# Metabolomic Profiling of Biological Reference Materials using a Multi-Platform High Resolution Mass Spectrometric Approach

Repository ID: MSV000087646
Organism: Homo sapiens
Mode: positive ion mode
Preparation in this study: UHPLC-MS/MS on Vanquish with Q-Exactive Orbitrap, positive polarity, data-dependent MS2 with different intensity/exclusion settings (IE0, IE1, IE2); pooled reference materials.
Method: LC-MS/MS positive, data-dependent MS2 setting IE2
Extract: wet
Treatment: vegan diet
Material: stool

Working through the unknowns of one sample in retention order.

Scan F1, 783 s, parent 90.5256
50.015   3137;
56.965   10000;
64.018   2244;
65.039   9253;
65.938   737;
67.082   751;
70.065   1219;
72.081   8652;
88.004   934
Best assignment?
No confident match or formula.

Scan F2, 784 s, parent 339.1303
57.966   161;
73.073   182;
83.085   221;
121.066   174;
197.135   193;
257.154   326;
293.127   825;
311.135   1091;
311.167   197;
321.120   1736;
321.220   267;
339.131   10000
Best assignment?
Likely formula C17H20N2O4 ([M+Na]+, ion C17H20N2NaO4+). Another ion of the same compound would help confirm this. (p = 0.80).
Peaks: 339.131 C17H20N2NaO4+ (precursor); 321.120 C17H18N2NaO3+ (H2O lost); 293.127 C16H18N2NaO2+ (CH2O2 lost); 121.066 C8H9O+; 83.085 C6H11+

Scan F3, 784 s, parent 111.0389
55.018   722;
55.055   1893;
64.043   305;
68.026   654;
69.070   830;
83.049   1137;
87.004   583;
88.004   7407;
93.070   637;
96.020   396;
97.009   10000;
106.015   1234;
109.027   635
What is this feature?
No confident match or formula.

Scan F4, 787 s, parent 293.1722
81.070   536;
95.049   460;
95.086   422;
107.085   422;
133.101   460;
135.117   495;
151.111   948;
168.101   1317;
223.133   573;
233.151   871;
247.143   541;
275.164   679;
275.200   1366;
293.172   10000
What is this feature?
Precursor loses C2H4O2 to 233.151. Fragments with one fitting formula: 151.111 C10H15O+, 135.117 C10H15+, 107.085 C8H11+, 95.086 C7H11+, 95.049 C6H7O+, 81.070 C6H9+.

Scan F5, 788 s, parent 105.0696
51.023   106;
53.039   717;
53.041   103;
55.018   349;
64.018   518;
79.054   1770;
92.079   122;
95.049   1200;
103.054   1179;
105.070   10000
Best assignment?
Ion formula C8H9+; adduct and structure open.

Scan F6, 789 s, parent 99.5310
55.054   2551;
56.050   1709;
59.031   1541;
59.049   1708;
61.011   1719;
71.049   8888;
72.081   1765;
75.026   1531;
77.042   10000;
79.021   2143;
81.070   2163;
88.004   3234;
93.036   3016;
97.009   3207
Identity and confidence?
No annotation.

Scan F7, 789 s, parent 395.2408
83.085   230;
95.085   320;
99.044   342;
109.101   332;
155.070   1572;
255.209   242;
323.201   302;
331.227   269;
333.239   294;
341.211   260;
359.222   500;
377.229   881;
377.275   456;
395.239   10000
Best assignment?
Ion formula probably C20H36NaO6+. A better scan would help confirm this. (p = 0.73).
Peaks: 395.239 C20H36NaO6+ (precursor); 377.229 C20H34NaO5+ (H2O lost); 333.239 C19H34NaO3+ (CH2O3 lost); 155.070 C8H11O3+; 109.101 C8H13+; 99.044 C5H7O2+; 95.085 C7H11+; 83.085 C6H11+

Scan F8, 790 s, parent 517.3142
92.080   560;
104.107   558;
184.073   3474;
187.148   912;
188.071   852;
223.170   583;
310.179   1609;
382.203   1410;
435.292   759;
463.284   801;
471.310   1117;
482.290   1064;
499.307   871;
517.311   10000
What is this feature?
Precursor loses CH2O2 to 471.310, 3 H2O to 463.284. Fragments with one fitting formula: 104.107 C5H14NO+. Often a marker: 104.107 (choline); isomers are possible.

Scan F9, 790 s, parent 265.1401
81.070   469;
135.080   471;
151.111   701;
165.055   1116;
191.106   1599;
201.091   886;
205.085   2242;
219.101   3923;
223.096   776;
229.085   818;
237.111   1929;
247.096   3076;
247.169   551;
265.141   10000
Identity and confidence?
Fragments with one fitting formula: 151.111 C10H15O+, 81.070 C6H9+.

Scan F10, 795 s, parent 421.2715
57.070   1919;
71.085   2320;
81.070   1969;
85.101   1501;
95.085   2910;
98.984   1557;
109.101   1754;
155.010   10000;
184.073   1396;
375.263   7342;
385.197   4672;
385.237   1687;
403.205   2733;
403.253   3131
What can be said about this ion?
Fragments with one fitting formula: 109.101 C8H13+, 95.085 C7H11+, 85.101 C6H13+, 81.070 C6H9+, 71.085 C5H11+, 57.070 C4H9+.

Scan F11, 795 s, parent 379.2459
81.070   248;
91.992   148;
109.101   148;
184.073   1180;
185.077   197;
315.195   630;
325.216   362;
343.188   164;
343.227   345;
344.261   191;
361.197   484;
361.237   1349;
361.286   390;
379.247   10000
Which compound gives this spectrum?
Ranked ion formulas (unconfirmed): C22H35O5+ (score 0.89, explains 57%). Assuming C22H35O5+: fragment formulas: 361.237 C22H33O4+, 343.227 C22H31O3+, 325.216 C22H29O2+, 315.195 C20H27O3+, 109.101 C8H13+, 81.070 C6H9+.

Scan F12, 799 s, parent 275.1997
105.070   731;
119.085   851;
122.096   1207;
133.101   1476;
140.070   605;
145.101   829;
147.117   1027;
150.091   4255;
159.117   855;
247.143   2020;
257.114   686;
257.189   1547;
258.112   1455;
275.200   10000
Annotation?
Ion formula C18H27O2+; adduct and structure open.

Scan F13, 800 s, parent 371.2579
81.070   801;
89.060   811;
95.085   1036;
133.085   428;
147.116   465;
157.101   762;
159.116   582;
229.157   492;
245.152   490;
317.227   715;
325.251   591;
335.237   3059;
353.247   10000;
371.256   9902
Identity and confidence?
Likely formula C24H38O5 ([M+H-2H2O]+, ion C24H35O3+). (p = 0.75).
Structure candidates for C24H38O5 [M+H-2H2O]+, most likely first: 12% CC(CCC(=O)O)C1CCC2C3C(=CC(O)C12C)C1(C)CCC(O)CC1CC3O; 10% CC(CCC(=O)O)C1CCC2C3C(=O)C(O)C4CC(O)CCC4(C)C3CCC12C; 3% CC(CCC(=O)O)C1CCC2C3C(O)C=C4CC(O)CCC4(C)C3C(O)CC12C; 75% none of these
Peaks: 371.256 C24H35O3+ (precursor); 353.247 C24H33O2+ (H2O lost); 335.237 C24H31O+ (2 H2O lost); 317.227 C24H29+ (3 H2O lost); 159.116 C12H15+; 157.101 C12H13+; 95.085 C7H11+; 81.070 C6H9+

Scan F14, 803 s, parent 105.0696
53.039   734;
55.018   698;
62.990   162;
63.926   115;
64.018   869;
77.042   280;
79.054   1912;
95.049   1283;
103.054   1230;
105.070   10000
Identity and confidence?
Ion formula C8H9+; adduct and structure open. A better scan would help confirm this.

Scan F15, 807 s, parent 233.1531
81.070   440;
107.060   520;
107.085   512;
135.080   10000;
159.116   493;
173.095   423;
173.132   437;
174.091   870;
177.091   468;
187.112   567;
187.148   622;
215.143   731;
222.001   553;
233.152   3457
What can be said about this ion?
Likely formula C15H20O2 ([M+H]+, ion C15H21O2+). (p = 0.74).
Peaks: 233.152 C15H21O2+ (precursor); 215.143 C15H19O+ (H2O lost); 187.148 C14H19+ (CH2O2 lost); 187.112 C13H15O+ (C2H6O lost); 177.091 C11H13O2+ (C4H8 lost); 173.132 C13H17+ (C2H4O2 lost); 159.116 C12H15+ (C3H6O2 lost); 135.080 C9H11O+ (C6H10O lost); 107.085 C8H11+; 81.070 C6H9+
